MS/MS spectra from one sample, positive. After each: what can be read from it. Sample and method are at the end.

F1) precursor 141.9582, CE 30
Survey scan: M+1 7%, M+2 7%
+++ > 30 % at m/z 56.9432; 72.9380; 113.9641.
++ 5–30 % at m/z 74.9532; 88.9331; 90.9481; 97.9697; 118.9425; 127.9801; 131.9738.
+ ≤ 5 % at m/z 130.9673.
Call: Likely inorganic or metal-containing ion. RT 17.7 min.

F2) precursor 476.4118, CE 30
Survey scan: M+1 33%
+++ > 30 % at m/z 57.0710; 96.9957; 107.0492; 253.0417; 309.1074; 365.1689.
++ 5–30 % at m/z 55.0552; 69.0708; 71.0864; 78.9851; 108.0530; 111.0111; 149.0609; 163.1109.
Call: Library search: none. Formula: undetermined. Fragments with one fitting formula: 107.0492 C7H7O+. RT 17.7 min.

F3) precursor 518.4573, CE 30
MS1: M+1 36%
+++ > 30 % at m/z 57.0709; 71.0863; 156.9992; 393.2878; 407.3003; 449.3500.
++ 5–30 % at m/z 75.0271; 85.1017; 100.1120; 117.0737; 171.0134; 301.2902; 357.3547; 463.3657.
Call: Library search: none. Formula: undetermined. Fragments with one fitting formula: 100.1120 C6H14N+, 85.1017 C6H13+, 71.0863 C5H11+. RT 17.7 min.

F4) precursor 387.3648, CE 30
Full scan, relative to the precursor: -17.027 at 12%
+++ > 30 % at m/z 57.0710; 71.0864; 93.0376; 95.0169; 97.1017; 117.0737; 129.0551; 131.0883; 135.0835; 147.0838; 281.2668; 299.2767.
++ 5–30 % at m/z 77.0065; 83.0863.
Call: Ion formula probably C23H48NO3+. What was isolated is the M+1 isotope of that ion. RT 17.6 min.

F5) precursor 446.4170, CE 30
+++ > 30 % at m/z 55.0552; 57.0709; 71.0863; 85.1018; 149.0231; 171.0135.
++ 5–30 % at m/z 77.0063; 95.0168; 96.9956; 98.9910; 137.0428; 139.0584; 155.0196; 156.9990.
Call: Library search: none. Formula: undetermined. Fragments with one fitting formula: 85.1018 C6H13+, 71.0863 C5H11+. RT 17.6 min.

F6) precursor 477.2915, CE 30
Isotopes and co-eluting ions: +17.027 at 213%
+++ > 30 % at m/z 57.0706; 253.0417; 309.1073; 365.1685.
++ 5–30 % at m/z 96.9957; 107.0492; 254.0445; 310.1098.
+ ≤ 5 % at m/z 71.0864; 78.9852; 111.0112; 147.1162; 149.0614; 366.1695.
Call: Ion formula probably C28H43FO3P+. RT 17.8 min.

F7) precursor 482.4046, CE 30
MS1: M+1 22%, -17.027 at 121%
+++ > 30 % at m/z 89.0605; 133.0865.
++ 5–30 % at m/z 57.0709 [C4H9+]; 71.0863 [C5H11+]; 177.1132; 283.1732; 409.2803.
+ ≤ 5 % at m/z 69.0708; 85.1017; 95.0168; 109.1013; 156.9991; 195.1224 [C8H19O5+]; 239.1488 [C10H23O6+].
Call: C25H56NO7+; most likely C25H52O7 as [M+NH4]+. No structure assigned. Likely class: Organooxygen compounds. RT 17.7 min.
Structure candidates for C25H52O7 [M+NH4]+, most likely first: CCCCCCCCCCCCCOCCOCCOCCOCCOCCOCCO, p=0.27 | CCCCCCCCCCCC(C)OCCOCCOCCOCCOCCOCCO (in silico), p=0.08 | other, p=0.65

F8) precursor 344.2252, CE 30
+++ > 30 % at m/z 57.0710 [C4H9+]; 71.0864 [C5H11+]; 75.0266 [C3H7S+]; 85.1019 [C6H13+]; 93.0367 [C3H9OS+]; 95.0160 [C2H7O2S+]; 109.0323 [C3H9O2S+]; 117.0737 [C6H13S+]; 131.0882; 135.0833 [C6H15OS+].
++ 5–30 % at m/z 61.0113 [C2H5S+]; 77.0064 [C2H5OS+]; 89.0605; 147.0840 [C7H15OS+].
Call: Ion formula probably C18H34NO3S+. A better scan would help confirm this. RT 17.7 min.

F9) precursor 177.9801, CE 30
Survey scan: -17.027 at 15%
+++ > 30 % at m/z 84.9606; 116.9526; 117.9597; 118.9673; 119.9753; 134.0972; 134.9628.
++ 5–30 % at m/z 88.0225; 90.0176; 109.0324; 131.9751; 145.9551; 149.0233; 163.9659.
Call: Likely inorganic or metal-containing ion. RT 17.7 min.

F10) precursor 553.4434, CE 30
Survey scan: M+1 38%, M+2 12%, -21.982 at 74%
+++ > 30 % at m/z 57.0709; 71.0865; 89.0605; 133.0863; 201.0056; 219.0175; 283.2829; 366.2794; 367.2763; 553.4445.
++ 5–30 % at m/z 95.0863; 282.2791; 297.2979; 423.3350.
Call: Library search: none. Formula: undetermined. Fragments with one fitting formula: 133.0863 C6H13O3+, 95.0863 C7H11+, 89.0605 C4H9O2+. Often a marker: 133.0863 (polyethylene glycol unit), 89.0605 (polyethylene glycol unit); isomers are possible. RT 17.7 min.

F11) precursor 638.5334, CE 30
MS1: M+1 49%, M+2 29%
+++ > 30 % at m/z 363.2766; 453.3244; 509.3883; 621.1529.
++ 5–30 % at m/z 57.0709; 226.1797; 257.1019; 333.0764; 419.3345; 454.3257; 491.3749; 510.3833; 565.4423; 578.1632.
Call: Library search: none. Formula: undetermined. RT 17.6 min.

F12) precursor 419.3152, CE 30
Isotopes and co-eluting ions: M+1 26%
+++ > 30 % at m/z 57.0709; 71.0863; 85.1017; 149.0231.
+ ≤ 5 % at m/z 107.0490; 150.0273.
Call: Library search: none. Formula: undetermined. Fragments with one fitting formula: 85.1017 C6H13+, 71.0863 C5H11+. RT 17.6 min.

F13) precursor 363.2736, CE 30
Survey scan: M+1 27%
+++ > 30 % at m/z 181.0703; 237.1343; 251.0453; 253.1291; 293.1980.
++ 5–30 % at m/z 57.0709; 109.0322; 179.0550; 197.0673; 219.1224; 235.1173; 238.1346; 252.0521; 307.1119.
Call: Ion formula probably C18H36N4NaO2+. Another ion of the same compound would help confirm this. Much of the strong signal is not assigned to this ion. RT 17.5 min.

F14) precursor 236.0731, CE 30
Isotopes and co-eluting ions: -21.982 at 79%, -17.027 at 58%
+++ > 30 % at m/z 57.0709 [C4H9+]; 190.1220; 219.0485 [C12H11O2S+ loss of NH3].
++ 5–30 % at m/z 81.0707 [C6H9+]; 86.0970; 90.9778; 95.0863 [C7H11+]; 109.1014; 116.0533; 123.1180; 141.0009 [C6H5O2S+ loss of C6H9N]; 175.1117; 179.1062; 191.1435.
Call: Ion formula probably C12H14NO2S+. RT 17.6 min.
Structure candidates for C12H10O2S [M+NH4]+, most likely first: Diphenylsulfone, O=S(=O)(c1ccccc1)c1ccccc1, p=0.49 | other, p=0.51

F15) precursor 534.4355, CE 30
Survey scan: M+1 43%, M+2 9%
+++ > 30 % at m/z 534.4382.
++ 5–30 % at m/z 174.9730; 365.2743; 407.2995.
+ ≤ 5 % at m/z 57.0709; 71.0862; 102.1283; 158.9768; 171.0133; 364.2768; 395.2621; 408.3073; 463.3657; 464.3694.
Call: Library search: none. Formula: undetermined. Fragments with one fitting formula: 102.1283 C6H16N+, 71.0862 C5H11+. RT 17.6 min.

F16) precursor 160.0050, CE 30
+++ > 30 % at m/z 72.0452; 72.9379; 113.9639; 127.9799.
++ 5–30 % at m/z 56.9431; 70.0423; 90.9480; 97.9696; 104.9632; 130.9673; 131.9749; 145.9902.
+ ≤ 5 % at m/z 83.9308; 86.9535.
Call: Likely inorganic or metal-containing ion. RT 17.5 min.

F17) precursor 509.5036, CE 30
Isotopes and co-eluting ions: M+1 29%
+++ > 30 % at m/z 254.2486 [C16H32NO+]; 282.2803 [C18H36NO+].
++ 5–30 % at m/z 57.0708 [C4H9+]; 89.0604; 253.2634; 255.2512; 271.2734; 281.2935; 283.2822; 299.3064 [C18H39N2O+]; 309.1029; 365.1704.
+ ≤ 5 % at m/z 70.0942; 133.0865.
Call: Likely N-[2-(tetradecanoylamino)ethyl]hexadecanamide, CCCCCCCCCCCCCCCC(=O)NCCNC(=O)CCCCCCCCCCCCC or a close isomer (C32H64N2O2, [M+H]+). RT 17.7 min.
Structure candidates for C32H64N2O2 [M+H]+, most likely first: N-[2-(tetradecanoylamino)ethyl]hexadecanamide, CCCCCCCCCCCCCCCC(=O)NCCNC(=O)CCCCCCCCCCCCC, p=0.77 | other, p=0.23

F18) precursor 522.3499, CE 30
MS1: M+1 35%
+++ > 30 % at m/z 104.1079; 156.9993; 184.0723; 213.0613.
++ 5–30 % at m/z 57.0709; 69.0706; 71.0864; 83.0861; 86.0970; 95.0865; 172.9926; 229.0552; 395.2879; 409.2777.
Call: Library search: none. Formula: undetermined. Fragments with one fitting formula: 104.1079 C5H14NO+, 86.0970 C5H12N+, 83.0861 C6H11+, 69.0706 C5H9+. Often a marker: 104.1079 (choline); isomers are possible. RT 17.8 min.

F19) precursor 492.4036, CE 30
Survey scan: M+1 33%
+++ > 30 % at m/z 74.0971.
++ 5–30 % at m/z 171.0133; 307.1065; 363.1715; 423.2945.
+ ≤ 5 % at m/z 57.0710 [C4H9+]; 60.0818; 71.0863; 364.1779; 419.2360; 437.3116.
Call: Ion formula probably C30H54NO4+. RT 17.6 min.

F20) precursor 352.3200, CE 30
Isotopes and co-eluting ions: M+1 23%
+++ > 30 % at m/z 57.0710 [C4H9+]; 67.0552 [C5H7+]; 81.0708 [C6H9+]; 95.0863 [C7H11+]; 109.1014 [C8H13+]; 123.1167 [C9H15+]; 335.2949 [C22H39O2+ loss of NH3].
++ 5–30 % at m/z 69.0707 [C5H9+]; 71.0864 [C5H11+]; 83.0863 [C6H11+]; 97.1017 [C7H13+]; 127.1125 [C8H15O+]; 137.1329 [C10H17+]; 141.1277 [C9H17O+].
Call: Tentatively the lipid FA 22:3 (C22H38O2, [M+NH4]+). RT 17.5 min.

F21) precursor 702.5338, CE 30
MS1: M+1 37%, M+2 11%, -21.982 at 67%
+++ > 30 % at m/z 89.0605 [C4H9O2+]; 133.0865 [C6H13O3+].
++ 5–30 % at m/z 87.0450 [C4H7O2+]; 177.1133 [C8H17O4+]; 295.1175 [C15H19O6+]; 443.1740.
+ ≤ 5 % at m/z 355.0719.
Call: Ion formula probably C35H76NO12+. RT 17.8 min.
Structure candidates for C35H72O12 [M+NH4]+, most likely first: CCCCCCCCCCCCCOCCOCCOCCOCCOCCOCCOCCOCCOCCOCCOCCO, p=0.41 | other, p=0.59

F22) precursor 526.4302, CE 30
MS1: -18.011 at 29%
+++ > 30 % at m/z 89.0605; 133.0864; 156.9991 [C2H5O8+]; 377.2890; 413.3618; 469.4222.
++ 5–30 % at m/z 138.9881 [C2H3O7+]; 177.1129; 181.0703; 217.1455; 357.3024; 414.3674; 433.3564; 470.4270.
Call: C27H60NO8+; most likely C27H56O8 as [M+NH4]+. No structure assigned. A better scan would help confirm this. RT 17.7 min.
Structure candidates for C27H56O8 [M+NH4]+, most likely first: CCCCCCCCCCCCCOCCOCCOCCOCCOCCOCCOCCO, p=0.17 | CCCCCCCCCCCC(C)OCCOCCOCCOCCOCCOCCOCCO (in silico), p=0.09 | other, p=0.74

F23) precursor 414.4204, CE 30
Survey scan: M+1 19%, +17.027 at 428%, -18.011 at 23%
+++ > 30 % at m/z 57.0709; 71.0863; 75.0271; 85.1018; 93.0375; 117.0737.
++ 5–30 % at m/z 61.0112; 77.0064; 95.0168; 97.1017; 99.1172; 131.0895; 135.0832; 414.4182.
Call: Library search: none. Formula: undetermined. Fragments with one fitting formula: 99.1172 C7H15+, 97.1017 C7H13+, 85.1018 C6H13+, 71.0863 C5H11+. RT 17.7 min.

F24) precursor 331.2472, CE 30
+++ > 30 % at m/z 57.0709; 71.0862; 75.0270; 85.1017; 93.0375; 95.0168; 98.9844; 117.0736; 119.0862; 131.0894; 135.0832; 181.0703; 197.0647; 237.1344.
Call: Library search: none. Formula: undetermined. Fragments with one fitting formula: 119.0862 C9H11+, 85.1017 C6H13+, 71.0862 C5H11+. RT 17.6 min.

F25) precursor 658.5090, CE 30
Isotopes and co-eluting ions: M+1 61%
+++ > 30 % at m/z 89.0605 [C4H9O2+]; 133.0865 [C6H13O3+].
++ 5–30 % at m/z 87.0450 [C4H7O2+]; 177.1132 [C8H17O4+].
Call: C33H72NO11+; most likely C33H68O11 as [M+NH4]+. No structure assigned. Likely class: Organooxygen compounds. RT 17.7 min.
Structure candidates for C33H68O11 [M+NH4]+, most likely first: C13-Alcohol-10-ethoxylate, CCCCCCCCCCCCCOCCOCCOCCOCCOCCOCCOCCOCCOCCOCCO, p=0.23 | CCCCCCCCCCCC(C)OCCOCCOCCOCCOCCOCCOCCOCCOCCOCCO, p=0.20 | CC(C)CCCCCCCCCCOCCOCCOCCOCCOCCOCCOCCOCCOCCOCCO, p=0.05 | other, p=0.52

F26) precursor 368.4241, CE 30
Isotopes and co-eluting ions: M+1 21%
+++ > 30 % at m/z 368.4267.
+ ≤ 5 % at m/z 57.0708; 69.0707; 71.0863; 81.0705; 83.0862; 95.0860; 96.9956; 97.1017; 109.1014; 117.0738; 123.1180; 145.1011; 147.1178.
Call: Ion formula probably C25H54N+. RT 17.7 min.

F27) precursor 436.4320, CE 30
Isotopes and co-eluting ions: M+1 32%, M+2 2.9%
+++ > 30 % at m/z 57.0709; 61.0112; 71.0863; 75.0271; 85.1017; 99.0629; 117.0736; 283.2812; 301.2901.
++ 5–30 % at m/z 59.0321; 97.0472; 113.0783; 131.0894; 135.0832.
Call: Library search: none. Formula: undetermined. Fragments with one fitting formula: 85.1017 C6H13+, 71.0863 C5H11+. RT 17.5 min.

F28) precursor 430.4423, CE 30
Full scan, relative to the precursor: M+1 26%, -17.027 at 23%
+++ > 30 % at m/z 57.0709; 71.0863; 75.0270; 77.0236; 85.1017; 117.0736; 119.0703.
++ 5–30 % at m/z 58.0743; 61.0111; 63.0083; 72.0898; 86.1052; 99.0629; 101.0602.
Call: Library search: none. Formula: undetermined. Fragments with one fitting formula: 119.0703 C5H11O3+, 101.0602 C5H9O2+, 85.1017 C6H13+, 77.0236 C2H5O3+, 71.0863 C5H11+. RT 17.7 min.

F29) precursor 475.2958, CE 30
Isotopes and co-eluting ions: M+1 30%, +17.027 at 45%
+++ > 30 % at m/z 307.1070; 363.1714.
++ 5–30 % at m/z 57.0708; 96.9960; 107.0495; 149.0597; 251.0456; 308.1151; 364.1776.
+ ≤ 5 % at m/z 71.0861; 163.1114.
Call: C28H44O4P+; most likely C28H43O4P as [M+H]+. No structure assigned. RT 17.5 min.

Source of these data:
Organism or sample type: Homo sapiens
Instrument: Agilent 6545 QTOF
Strain: MDA-MB-231
Material: breast cancer cells
Extract: 80% methanol
Genotype: KDM2B knockdown (shKDM2B)
This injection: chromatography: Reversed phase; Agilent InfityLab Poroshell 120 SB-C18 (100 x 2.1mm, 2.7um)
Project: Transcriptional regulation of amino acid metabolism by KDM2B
